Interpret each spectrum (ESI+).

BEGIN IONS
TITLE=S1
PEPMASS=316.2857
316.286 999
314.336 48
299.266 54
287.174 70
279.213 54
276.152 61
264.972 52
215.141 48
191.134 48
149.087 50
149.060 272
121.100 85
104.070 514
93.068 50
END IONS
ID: Fragments with one fitting formula: 104.070 C4H10NO2+. Candidate ion formulas, none certain: C18H38NO3+ (29% of fragment height). Observed at 4.1 min.

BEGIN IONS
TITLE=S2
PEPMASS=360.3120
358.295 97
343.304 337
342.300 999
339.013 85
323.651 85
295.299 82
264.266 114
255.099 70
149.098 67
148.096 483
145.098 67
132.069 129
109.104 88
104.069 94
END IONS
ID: Precursor loses H2O to 342.300. Peaks explained: 342.300 C20H40NO3+, 148.096 C6H14NO3+. Ion C20H42NO4+, likely [M+H]+ of C20H41NO4; structure open. Confidence 0.73. Observed at 4.3 min.

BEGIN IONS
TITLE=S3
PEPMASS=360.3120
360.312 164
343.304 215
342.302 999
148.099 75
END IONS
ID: Precursor loses H2O to 342.302. Ion formula probably C20H42NO4+. A better scan would help confirm this. Confidence 0.73. Observed at 4.4 min.

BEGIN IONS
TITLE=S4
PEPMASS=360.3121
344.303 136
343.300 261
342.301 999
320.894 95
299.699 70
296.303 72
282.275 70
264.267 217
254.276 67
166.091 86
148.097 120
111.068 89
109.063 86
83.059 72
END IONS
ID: Precursor loses H2O to 342.301. Fragments: 342.301 C20H40NO3+, 264.267 C18H34N+, 148.097 C6H14NO3+. Ion C20H42NO4+, likely [M+H]+ of C20H41NO4; structure open. Confidence 0.75. Observed at 4.4 min.

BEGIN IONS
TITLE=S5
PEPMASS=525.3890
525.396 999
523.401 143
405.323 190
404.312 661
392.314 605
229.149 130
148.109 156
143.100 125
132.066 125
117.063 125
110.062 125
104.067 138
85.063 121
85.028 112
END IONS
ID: Fragments with one fitting formula: 85.028 C4H5O2+. Observed at 4.4 min.

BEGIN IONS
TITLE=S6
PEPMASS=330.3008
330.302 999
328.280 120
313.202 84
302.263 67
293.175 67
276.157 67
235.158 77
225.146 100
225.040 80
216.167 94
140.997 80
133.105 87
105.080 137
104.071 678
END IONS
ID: Ion formula probably C19H40NO3+. Observed at 4.5 min.

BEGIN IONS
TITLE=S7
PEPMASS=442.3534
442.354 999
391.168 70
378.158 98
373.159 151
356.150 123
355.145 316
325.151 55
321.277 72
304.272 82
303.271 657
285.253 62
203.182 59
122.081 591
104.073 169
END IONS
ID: Ion formula probably C25H48NO5+. A better scan would help confirm this. Observed at 4.5 min.

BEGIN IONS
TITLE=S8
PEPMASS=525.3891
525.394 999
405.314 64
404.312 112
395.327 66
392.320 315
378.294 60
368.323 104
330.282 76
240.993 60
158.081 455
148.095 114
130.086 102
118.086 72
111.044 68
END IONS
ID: Fragments with one fitting formula: 118.086 C5H12NO2+. Observed at 4.5 min.

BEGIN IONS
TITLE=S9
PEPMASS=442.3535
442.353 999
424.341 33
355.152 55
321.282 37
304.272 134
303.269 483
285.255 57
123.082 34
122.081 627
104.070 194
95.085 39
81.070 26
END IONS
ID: Ion formula probably C25H48NO5+. A better scan would help confirm this. Confidence 0.74. Observed at 4.5 min.

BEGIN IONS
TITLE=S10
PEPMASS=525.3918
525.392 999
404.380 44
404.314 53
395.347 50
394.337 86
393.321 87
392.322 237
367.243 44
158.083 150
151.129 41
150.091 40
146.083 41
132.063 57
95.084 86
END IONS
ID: Unassigned. Observed at 4.5 min.

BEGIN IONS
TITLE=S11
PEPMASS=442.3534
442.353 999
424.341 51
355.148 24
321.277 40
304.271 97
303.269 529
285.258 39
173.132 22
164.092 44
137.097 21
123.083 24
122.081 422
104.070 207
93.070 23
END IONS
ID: Ion formula probably C25H48NO5+. A better scan would help confirm this. Confidence 0.74. Observed at 4.5 min.

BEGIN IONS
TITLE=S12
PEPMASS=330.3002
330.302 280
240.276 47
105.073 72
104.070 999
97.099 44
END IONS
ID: Ion formula probably C19H40NO3+. A better scan would help confirm this. Confidence 0.73. Observed at 4.5 min.

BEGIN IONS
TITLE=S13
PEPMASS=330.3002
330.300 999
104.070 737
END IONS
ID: Ion formula probably C19H40NO3+. A better scan would help confirm this. Confidence 0.73. Observed at 4.5 min.

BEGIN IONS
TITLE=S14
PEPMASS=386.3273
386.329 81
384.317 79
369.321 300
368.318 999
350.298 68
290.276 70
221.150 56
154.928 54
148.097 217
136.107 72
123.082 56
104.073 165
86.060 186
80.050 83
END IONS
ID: Fragments: 148.097 C6H14NO3+, 86.060 C4H8NO+, 80.050 C5H6N+. Ion formula probably C22H44NO4+. Observed at 4.5 min.

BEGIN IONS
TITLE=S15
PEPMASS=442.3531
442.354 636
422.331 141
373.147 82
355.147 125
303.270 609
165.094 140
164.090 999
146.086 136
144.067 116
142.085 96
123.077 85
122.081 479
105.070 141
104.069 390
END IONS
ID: Main product ions: 142.085 C7H12NO2+, 122.081 C4H12NO3+, 104.069 C4H10NO2+. Ion formula probably C25H48NO5+. Observed at 4.5 min.

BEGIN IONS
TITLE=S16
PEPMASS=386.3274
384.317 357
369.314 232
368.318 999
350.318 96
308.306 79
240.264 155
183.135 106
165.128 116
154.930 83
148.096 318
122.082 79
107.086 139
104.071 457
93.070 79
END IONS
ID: Ion formula probably C22H44NO4+. Observed at 4.6 min.

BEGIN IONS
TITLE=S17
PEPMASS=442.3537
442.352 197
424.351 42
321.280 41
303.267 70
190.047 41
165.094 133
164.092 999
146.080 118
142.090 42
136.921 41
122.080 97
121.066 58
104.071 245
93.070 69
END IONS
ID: Peaks explained: 321.280 C21H37O2+, 164.092 C6H14NO4+, 146.080 C6H12NO3+, 104.071 C4H10NO2+, 93.070 C7H9+. Ion formula probably C25H48NO5+. Confidence 0.75. Observed at 4.6 min.

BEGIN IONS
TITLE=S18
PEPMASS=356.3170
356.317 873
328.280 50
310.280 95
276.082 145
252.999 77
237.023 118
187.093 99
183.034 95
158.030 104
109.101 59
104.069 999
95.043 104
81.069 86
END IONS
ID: Fragment formulas: 109.101 C8H13+, 104.069 C4H10NO2+, 81.069 C6H9+. Ion formula probably C21H42NO3+. Class: Carboxylic acids and derivatives. Confidence 0.87. Observed at 4.7 min.

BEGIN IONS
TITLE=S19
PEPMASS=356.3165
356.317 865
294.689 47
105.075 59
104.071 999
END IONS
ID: [M+H]+ of C21H41NO3; a weak lead is N-Palmitoyl valine, CCCCCCCCCCCCCCCC(=O)NC(C(=O)O)C(C)C or something close to it. Class: Carboxylic acids and derivatives. Confidence 0.58. Observed at 4.7 min.

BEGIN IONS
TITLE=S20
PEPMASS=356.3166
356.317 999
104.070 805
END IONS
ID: [M+H]+ of C21H41NO3; a weak lead is N-Stearoyl alanine, CCCCCCCCCCCCCCCCCC(=O)NC(C)C(=O)O or something close to it. Class: Carboxylic acids and derivatives. Confidence 0.58. Observed at 4.8 min.

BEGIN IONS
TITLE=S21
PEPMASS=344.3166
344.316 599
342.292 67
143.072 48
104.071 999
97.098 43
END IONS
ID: Ion formula probably C20H42NO3+. Class: Carboxylic acids and derivatives. Confidence 0.83. Observed at 4.9 min.

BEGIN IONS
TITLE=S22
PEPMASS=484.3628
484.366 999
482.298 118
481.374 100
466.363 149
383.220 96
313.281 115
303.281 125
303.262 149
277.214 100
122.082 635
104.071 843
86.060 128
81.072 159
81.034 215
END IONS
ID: Fragments with one fitting formula: 104.071 C4H10NO2+, 86.060 C4H8NO+, 81.034 C5H5O+. Observed at 4.9 min.

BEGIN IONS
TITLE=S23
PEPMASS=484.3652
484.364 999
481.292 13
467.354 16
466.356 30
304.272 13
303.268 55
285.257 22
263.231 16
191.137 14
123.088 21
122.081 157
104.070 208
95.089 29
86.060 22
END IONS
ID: Precursor loses H2O to 466.356. Fragments with one fitting formula: 122.081 C4H12NO3+, 104.070 C4H10NO2+, 86.060 C4H8NO+. Observed at 4.9 min.

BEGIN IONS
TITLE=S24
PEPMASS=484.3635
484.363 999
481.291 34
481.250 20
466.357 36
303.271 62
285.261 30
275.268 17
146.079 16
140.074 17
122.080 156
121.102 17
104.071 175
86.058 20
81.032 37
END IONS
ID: Fragments with one fitting formula: 121.102 C9H13+, 104.071 C4H10NO2+. Observed at 4.9 min.

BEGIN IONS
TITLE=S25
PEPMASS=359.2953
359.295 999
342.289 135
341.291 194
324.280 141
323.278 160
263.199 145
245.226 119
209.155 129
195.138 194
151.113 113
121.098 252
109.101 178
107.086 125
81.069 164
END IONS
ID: Composition C24H39O2+; not identified further. Observed at 5.0 min.

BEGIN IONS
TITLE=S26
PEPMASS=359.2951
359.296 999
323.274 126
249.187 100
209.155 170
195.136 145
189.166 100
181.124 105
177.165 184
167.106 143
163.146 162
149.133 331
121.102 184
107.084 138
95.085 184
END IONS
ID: Precursor loses 2 H2O to 323.274. Composition C24H39O2+; not identified further. Observed at 5.1 min.

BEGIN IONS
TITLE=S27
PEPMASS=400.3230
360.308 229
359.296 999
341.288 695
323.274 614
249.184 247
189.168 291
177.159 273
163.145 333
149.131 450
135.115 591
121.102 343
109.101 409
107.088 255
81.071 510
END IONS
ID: Fragments with one fitting formula: 109.101 C8H13+. Observed at 5.2 min.

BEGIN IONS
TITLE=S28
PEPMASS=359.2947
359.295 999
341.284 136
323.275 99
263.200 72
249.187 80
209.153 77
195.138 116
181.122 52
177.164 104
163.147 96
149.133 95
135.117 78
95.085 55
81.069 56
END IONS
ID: Precursor loses H2O to 341.284. Assigned ions: 341.284 C24H37O+, 195.138 C12H19O2+, 177.164 C13H21+, 163.147 C12H19+, 149.133 C11H17+, 135.117 C10H15+. Tentatively Lithocholic acid, CC(CCC(=O)O)C1CCC2C3CCC4CC(O)CCC4(C)C3CCC12C (C24H40O3, [M+H-H2O]+). Class: Steroids and steroid derivatives. Confidence 0.52. Observed at 5.2 min.
Possible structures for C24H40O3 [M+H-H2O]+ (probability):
- Lithocholic acid, CC(CCC(=O)O)C1CCC2C3CCC4CC(O)CCC4(C)C3CCC12C, p=52%
- CC(CCC(=O)O)C1CCC2C3CCC4(O)CCCCC4(C)C3CCC12C, p=4%
- CC(CCC(=O)O)C1CCC2C3CCC4CCCC(O)C4(C)C3CCC12C, p=4%
- other, p=40%

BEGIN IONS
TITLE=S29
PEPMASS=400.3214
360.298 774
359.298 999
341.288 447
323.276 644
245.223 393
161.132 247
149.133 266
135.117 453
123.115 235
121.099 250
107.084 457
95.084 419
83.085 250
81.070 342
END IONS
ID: Ion formula probably C26H42NO2+. Some main peaks are unassigned, so the spectrum may be mixed. Observed at 5.2 min.
